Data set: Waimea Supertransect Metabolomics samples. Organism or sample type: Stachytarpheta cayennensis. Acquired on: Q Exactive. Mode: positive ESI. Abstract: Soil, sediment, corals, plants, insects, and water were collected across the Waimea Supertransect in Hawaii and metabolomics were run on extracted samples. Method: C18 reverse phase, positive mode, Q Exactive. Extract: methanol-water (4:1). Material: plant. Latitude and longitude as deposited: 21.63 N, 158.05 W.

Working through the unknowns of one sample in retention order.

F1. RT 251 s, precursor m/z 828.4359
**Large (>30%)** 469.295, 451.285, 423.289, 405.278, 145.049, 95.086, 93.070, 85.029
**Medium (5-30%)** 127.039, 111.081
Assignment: Best ion formula, uncertain: C41H66NO16+. (p = 0.57).
Assigned peaks: m/z 85.029 C4H5O2+ | m/z 93.070 C7H9+ | m/z 95.086 C7H11+ | m/z 111.081 C7H11O+ | m/z 127.039 C6H7O3+ | m/z 145.049 C6H9O4+ | m/z 423.289 C28H39O3+ | m/z 451.285 C29H39O4+ | m/z 469.295 C29H41O5+

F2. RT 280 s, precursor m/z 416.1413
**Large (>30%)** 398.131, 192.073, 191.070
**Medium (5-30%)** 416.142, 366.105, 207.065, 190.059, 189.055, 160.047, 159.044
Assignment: Mass differences fit H2O to 398.131. No formula scored well. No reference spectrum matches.

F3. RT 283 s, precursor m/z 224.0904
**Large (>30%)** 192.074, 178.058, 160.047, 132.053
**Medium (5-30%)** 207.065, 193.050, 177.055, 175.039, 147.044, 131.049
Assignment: Mass differences fit NH3 to 207.065, CH5N to 193.050. No formula scored well. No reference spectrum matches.

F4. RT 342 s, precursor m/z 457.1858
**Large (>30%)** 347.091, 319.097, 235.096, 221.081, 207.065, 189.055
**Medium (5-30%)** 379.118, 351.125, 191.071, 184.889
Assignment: Best ion formula, uncertain: C25H29O8+. (p = 0.53).
Assigned peaks: m/z 189.055 C11H9O3+ | m/z 191.071 C11H11O3+ | m/z 207.065 C11H11O4+ | m/z 221.081 C12H13O4+ | m/z 379.118 C22H19O6+ (C3H10O2 lost)

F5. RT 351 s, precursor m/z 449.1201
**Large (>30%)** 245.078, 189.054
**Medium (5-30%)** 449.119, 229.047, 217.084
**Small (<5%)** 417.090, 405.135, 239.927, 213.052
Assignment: Best ion formula, uncertain: C23H22NaO8+. This ion alone may not settle the call. (p = 0.89).
Assigned peaks: m/z 189.054 C11H9O3+ | m/z 213.052 C11H10NaO3+ | m/z 217.084 C11H14NaO3+ | m/z 229.047 C11H10NaO4+ | m/z 245.078 C12H14NaO4+ | m/z 449.119 precursor

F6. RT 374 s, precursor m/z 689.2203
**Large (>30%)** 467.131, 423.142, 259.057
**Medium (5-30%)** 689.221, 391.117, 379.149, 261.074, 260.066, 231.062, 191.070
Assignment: No formula scored well. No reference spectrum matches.

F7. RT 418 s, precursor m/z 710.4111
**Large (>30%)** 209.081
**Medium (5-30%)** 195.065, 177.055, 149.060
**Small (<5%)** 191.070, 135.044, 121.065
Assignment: Tentative formulas, best first: C37H60NO12+ (score 0.72, explains 95%). If C37H60NO12+: fragments: 209.081 C11H13O4+, 195.065 C10H11O4+, 177.055 C10H9O3+, 149.060 C9H9O2+. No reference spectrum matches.

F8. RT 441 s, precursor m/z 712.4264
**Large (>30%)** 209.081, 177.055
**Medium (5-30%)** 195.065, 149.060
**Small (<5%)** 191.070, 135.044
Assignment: Tentative formulas, best first: C37H62NO12+ (score 0.77, explains 97%). Top candidate: [M+NH4]+ of C37H58O12. If C37H62NO12+: fragment formulas: 209.081 C11H13O4+, 195.065 C10H11O4+, 177.055 C10H9O3+, 149.060 C9H9O2+. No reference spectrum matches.
